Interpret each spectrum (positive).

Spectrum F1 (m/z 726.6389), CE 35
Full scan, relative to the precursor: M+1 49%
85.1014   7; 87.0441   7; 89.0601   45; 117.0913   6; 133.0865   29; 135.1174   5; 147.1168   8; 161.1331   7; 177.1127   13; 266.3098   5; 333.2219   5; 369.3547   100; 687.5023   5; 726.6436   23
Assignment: By mass alone: 147.1168 C11H15+, 117.0913 C6H13O2+, 89.0601 C4H9O2+, 87.0441 C4H7O2+, 85.1014 C6H13+. Often a marker: 89.0601 (polyethylene glycol unit); isomers are possible. No formula scored well. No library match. Eluted at 9.8 min.

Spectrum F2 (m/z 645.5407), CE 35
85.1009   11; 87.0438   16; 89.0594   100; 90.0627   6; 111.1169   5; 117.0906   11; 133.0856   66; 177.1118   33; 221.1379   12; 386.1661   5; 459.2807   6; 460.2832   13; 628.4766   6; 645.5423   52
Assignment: Best ion formula, uncertain: C39H74NaO5+. The spectrum may be mixed. Eluted at 9.7 min.

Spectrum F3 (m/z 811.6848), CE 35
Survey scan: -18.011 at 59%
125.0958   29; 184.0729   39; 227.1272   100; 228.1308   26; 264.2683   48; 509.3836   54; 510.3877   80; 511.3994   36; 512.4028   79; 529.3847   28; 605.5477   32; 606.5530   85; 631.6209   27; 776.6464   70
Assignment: Losses from the precursor: H2O + NH3 to 776.6464, C6H12O6 to 631.6209. By mass alone: 125.0958 C8H13O+. No formula scored well. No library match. Eluted at 9.7 min.

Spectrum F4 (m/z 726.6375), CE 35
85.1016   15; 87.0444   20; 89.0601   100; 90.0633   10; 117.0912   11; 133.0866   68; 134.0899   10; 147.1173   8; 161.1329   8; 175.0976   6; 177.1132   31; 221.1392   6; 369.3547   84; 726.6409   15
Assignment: By mass alone: 117.0912 C6H13O2+, 89.0601 C4H9O2+, 87.0444 C4H7O2+. Often a marker: 89.0601 (polyethylene glycol unit); isomers are possible. No formula scored well. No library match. The spectrum may be mixed. Eluted at 9.7 min.

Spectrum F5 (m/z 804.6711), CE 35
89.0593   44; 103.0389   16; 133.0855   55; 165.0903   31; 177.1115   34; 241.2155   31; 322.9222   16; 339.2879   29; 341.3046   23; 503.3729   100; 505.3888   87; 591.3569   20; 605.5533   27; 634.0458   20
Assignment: Best ion formula, uncertain: C49H90NO7+. The spectrum may be mixed. Eluted at 9.8 min.

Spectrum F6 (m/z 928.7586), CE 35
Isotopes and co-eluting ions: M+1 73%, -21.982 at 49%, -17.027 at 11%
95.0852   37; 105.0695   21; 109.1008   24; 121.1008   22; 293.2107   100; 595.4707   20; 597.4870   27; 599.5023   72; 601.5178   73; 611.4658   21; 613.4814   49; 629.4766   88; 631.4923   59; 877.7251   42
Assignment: Fragment formulas: 631.4923 C39H67O6+, 629.4766 C39H65O6+, 613.4814 C39H65O5+, 601.5178 C39H69O4+, 599.5023 C39H67O4+, 293.2107 C18H29O3+. Best ion formula, uncertain: C57H102NO8+. Eluted at 9.7 min.

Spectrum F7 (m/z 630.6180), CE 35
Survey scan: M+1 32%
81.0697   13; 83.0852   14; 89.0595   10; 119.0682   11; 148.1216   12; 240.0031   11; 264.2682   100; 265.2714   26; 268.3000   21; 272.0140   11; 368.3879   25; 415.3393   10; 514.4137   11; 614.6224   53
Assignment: Best ion formula, uncertain: C42H80NO2+. Class: Sphingolipids. Estimated probability 0.80. Eluted at 9.8 min.

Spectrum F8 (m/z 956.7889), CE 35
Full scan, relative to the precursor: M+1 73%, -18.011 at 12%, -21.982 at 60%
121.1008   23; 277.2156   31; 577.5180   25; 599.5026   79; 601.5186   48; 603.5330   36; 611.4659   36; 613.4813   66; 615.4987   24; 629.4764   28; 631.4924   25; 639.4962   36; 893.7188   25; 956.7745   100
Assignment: Ion C59H106NO8+, likely [M+NH4]+ of C59H102O8; structure open. Estimated probability 0.89. Eluted at 9.7 min.

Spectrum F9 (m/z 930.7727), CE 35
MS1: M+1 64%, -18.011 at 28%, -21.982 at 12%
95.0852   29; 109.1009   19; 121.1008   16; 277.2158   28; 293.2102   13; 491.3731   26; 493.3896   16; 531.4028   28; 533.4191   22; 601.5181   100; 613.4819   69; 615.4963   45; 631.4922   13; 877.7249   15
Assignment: Best ion formula, uncertain: C57H104NO8+. Eluted at 9.7 min.

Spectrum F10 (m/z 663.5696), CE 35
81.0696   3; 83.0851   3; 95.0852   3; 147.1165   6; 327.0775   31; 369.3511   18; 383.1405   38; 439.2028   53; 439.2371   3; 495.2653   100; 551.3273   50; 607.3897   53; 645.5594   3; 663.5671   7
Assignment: Ion formula C45H75O3+; adduct and structure open. This scan alone may not settle the call. Some main peaks are unassigned, so the spectrum may be mixed. The spectrum may be mixed. Eluted at 9.8 min.

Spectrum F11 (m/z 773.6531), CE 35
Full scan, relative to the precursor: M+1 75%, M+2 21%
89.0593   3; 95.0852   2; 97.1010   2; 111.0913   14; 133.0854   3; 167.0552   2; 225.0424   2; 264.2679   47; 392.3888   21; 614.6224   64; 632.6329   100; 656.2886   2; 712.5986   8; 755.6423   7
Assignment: Losses from the precursor: C2H8NO4P to 632.6329. Probably PE-Cer 42:1;O2, C44H89N2O6P, as [M+H]+. Estimated probability 0.71. Eluted at 9.8 min.

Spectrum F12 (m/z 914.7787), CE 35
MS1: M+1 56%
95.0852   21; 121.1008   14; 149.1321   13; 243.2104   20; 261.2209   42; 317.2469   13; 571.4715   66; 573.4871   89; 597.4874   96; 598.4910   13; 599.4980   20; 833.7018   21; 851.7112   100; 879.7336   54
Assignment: Ion C57H104NO7+, likely [M+NH4]+ of C57H100O7; structure open. Class: Glycerolipids. Estimated probability 0.93. Eluted at 9.7 min.

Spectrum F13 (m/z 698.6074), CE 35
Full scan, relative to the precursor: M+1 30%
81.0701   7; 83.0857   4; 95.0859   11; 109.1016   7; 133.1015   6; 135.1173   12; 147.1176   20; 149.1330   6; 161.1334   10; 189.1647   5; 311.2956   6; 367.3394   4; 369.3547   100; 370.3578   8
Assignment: Best ion formula, uncertain: C45H80NO4+. This scan alone may not settle the call. Eluted at 9.7 min.

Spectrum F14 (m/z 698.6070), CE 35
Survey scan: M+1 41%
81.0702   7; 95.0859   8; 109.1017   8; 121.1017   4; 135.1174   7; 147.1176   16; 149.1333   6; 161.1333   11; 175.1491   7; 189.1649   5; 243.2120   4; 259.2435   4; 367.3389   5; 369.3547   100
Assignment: Best ion formula, uncertain: C45H80NO4+. This scan alone may not settle the call. Eluted at 9.8 min.

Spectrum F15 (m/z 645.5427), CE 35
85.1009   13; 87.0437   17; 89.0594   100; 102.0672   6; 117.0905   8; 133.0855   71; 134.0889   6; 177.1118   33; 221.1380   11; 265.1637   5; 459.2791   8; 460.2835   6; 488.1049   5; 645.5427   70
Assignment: Best ion formula, uncertain: C39H74NaO5+. The spectrum may be mixed. Eluted at 9.8 min.

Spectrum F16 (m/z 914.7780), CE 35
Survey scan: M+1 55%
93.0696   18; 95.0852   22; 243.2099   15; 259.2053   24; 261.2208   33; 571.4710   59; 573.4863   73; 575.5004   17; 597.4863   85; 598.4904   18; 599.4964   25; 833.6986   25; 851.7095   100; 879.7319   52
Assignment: Ion C57H104NO7+, likely [M+NH4]+ of C57H100O7; structure open. Class: Glycerolipids. Estimated probability 0.93. Eluted at 9.8 min.

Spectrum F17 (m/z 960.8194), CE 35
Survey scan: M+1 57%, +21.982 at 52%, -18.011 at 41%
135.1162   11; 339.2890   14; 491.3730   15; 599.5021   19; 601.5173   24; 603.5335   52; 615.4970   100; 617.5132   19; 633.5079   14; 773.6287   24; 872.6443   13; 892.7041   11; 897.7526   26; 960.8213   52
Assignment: Best ion formula, uncertain: C59H110NO8+. Eluted at 9.8 min.

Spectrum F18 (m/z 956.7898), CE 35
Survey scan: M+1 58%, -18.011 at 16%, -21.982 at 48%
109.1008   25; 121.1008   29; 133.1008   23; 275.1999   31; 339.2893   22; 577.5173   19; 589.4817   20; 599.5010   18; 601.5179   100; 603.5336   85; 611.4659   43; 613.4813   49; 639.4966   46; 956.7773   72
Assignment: Assigned ions: 613.4813 C39H65O5+, 603.5336 C39H71O4+, 601.5179 C39H69O4+. Ion C59H106NO8+, likely [M+NH4]+ of C59H102O8; structure open. Estimated probability 0.94. Eluted at 9.8 min.

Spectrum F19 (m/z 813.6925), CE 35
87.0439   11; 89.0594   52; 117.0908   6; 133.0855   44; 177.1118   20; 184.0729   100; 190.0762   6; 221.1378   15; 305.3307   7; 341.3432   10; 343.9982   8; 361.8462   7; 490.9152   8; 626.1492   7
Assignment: By mass alone: 117.0908 C6H13O2+, 89.0594 C4H9O2+, 87.0439 C4H7O2+. Often a marker: 89.0594 (polyethylene glycol unit); isomers are possible. No formula scored well. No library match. The spectrum may be mixed. Eluted at 9.7 min.

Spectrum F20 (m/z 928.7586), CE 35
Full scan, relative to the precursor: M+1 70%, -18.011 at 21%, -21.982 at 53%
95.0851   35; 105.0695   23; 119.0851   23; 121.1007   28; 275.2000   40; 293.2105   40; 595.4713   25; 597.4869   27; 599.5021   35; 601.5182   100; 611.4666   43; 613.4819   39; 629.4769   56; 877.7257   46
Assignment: Best ion formula, uncertain: C57H102NO8+. Eluted at 9.8 min.

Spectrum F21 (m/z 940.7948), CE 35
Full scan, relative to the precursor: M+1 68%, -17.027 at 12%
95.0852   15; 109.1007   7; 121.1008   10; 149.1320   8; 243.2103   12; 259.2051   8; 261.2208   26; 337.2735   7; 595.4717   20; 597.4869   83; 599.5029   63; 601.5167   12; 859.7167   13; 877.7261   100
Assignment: Fragment formulas: 877.7261 C57H97O6+, 599.5029 C39H67O4+, 597.4869 C39H65O4+. Best ion formula, uncertain: C59H106NO7+. Eluted at 9.8 min.

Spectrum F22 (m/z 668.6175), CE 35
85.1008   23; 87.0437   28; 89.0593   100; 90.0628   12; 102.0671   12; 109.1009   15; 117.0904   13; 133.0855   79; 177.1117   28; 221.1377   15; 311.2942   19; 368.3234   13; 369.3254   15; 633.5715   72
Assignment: Assigned ions: 311.2942 C20H39O2+, 87.0437 C4H7O2+, 85.1008 C6H13+. Ion C41H82NO5+, likely [M+NH4]+ of C41H78O5; structure open. Estimated probability 0.79. The spectrum may be mixed. Eluted at 9.7 min.

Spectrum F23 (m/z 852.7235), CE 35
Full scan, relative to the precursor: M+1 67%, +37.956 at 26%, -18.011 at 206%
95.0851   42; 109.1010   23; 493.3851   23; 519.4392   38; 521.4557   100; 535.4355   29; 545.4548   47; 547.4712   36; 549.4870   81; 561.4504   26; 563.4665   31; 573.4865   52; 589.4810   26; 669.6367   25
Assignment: Best ion formula, uncertain: C51H98NO8+. Estimated probability 0.72. Eluted at 9.8 min.

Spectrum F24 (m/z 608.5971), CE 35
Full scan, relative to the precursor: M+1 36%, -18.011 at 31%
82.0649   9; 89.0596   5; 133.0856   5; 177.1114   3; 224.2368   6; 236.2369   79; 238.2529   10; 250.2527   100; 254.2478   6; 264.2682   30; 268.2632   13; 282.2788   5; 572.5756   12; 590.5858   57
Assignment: Losses from the precursor: H2O to 590.5858, 2 H2O to 572.5756. Ion C39H78NO3+, likely [M+H]+ of C39H77NO3; structure open. Estimated probability 0.91. Eluted at 9.7 min.

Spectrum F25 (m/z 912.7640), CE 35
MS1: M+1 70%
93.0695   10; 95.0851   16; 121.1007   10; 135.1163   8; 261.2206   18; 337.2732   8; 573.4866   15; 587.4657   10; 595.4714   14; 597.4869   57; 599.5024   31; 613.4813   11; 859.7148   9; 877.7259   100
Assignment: Losses from the precursor: H2O + NH3 to 877.7259. Best ion formula, uncertain: C57H102NO7+. Eluted at 9.8 min.

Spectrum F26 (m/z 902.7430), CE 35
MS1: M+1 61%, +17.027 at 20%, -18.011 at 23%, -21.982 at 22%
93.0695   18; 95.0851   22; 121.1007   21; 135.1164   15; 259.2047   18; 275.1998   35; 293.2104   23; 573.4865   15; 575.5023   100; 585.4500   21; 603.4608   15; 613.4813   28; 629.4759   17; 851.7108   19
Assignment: Best ion formula, uncertain: C55H100NO8+. Eluted at 9.8 min.

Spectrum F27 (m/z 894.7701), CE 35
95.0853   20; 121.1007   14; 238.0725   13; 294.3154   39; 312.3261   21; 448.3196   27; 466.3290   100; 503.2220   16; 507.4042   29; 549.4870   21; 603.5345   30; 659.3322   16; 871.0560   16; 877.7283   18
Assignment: Best ion formula, uncertain: C54H104NO8+. This scan alone may not settle the call. Estimated probability 0.74. Eluted at 9.7 min.

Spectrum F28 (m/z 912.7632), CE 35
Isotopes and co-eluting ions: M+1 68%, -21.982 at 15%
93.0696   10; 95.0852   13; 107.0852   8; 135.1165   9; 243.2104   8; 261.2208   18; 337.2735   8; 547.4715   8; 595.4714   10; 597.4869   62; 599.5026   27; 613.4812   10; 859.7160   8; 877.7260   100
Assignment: Losses from the precursor: H2O + NH3 to 877.7260. Fragments: 877.7260 C57H97O6+, 613.4812 C39H65O5+, 599.5026 C39H67O4+, 597.4869 C39H65O4+, 261.2208 C18H29O+, 95.0852 C7H11+. Best ion formula, uncertain: C57H102NO7+. Eluted at 9.7 min.

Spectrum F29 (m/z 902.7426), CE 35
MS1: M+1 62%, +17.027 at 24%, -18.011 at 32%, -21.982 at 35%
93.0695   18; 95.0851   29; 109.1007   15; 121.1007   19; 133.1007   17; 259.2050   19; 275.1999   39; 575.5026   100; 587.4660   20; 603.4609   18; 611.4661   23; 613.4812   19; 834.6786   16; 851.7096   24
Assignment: Losses from the precursor: C5H8 to 834.6786. Assigned ions: 575.5026 C37H67O4+, 275.1999 C18H27O2+, 95.0851 C7H11+. Best ion formula, uncertain: C55H100NO8+. Eluted at 9.8 min.

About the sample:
Species: Homo sapiens
Mass spectrometer: Obitrap ID-X Tribrid
Clinical group: deceased body donor
Method: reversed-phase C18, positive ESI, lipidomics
Time: 2-10 days (fresh, pre-placement)
Decomposition stage: Fresh
Material: tibial bone
Dataset: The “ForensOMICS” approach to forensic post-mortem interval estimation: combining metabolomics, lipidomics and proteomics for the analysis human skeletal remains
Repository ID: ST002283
